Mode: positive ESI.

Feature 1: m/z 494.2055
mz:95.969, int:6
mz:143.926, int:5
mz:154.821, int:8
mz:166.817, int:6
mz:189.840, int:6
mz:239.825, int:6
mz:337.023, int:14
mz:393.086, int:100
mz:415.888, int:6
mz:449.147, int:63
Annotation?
Tentative formulas, best first: C30H28N3O4+ 0.19. RT = 169 s

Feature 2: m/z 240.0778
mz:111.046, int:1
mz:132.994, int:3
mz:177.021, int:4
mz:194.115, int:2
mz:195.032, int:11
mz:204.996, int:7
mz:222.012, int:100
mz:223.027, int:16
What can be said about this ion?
The ion is C12H15ClNO2+. This scan alone may not settle the call. Much of the strong signal is not assigned to this ion. RT = 228 s

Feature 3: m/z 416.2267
mz:123.123, int:4
mz:162.083, int:2
mz:202.027, int:100, ion:C11H6O4+•
mz:202.926, int:2
mz:216.057, int:26
mz:228.153, int:2
mz:255.210, int:3
mz:284.106, int:8
mz:298.126, int:3
mz:335.278, int:2
mz:353.281, int:1
mz:371.164, int:20
mz:381.233, int:1
mz:397.160, int:1
mz:398.156, int:7
mz:399.213, int:11
mz:407.172, int:4
mz:407.796, int:3
What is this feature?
The ion is C20H34NO8+. This scan alone may not settle the call. Confidence 0.93. RT = 243 s

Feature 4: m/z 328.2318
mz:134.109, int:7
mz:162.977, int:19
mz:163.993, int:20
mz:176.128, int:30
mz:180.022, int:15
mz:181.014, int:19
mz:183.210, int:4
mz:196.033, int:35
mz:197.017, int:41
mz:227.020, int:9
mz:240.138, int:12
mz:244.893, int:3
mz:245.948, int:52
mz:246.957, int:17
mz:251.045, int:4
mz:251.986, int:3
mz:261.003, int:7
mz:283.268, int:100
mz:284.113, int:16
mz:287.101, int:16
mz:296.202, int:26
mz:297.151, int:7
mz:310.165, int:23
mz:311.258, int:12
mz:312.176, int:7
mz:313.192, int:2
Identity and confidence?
Best ion formula, uncertain: C14H34NO7+. This scan alone may not settle the call. Much of the strong signal is not assigned to this ion. RT = 204 s

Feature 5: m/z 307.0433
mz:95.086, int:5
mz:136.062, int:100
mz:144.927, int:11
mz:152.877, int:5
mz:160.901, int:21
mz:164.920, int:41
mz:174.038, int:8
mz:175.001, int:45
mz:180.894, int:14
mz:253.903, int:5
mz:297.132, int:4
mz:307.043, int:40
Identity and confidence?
Best ion formula, uncertain: C14H11O8+. This scan alone may not settle the call. Much of the strong signal is not assigned to this ion. RT = 211 s

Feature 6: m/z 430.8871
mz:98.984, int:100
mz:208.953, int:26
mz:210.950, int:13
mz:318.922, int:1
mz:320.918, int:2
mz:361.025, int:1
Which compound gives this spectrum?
Reads as inorganic or metal-containing ion. Confidence 0.80. RT = 217 s

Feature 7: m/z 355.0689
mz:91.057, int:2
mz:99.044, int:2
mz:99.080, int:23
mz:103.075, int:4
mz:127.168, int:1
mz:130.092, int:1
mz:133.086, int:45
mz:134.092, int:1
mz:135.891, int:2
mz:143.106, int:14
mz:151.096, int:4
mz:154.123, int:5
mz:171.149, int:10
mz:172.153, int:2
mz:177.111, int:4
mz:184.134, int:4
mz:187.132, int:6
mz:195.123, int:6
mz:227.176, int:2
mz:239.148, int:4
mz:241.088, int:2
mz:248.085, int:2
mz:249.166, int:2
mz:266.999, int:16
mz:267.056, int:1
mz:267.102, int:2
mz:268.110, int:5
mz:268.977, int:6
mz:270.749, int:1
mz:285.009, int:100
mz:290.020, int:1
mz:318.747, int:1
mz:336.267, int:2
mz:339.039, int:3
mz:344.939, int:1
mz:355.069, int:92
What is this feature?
Reads as siloxane background ion. This scan alone may not settle the call. Confidence 0.93. RT = 230 s

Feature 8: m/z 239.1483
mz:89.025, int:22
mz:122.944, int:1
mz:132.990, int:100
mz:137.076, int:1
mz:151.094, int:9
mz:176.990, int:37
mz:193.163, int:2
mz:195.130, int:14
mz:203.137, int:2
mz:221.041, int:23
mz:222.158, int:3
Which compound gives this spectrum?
The ion is C10H23O6+. This scan alone may not settle the call. Much of the strong signal is not assigned to this ion. RT = 233 s

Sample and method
Sample origin: Mus musculus
Acquired on: LTQ Orbitrap Velos
Material: brain cortex
Method: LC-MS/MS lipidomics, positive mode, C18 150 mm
Extract: MPLEx chloroform/methanol, lipid phase
Strain: C57BL/6J
Time: 1 days
Treatment: mock (PBS)
Title: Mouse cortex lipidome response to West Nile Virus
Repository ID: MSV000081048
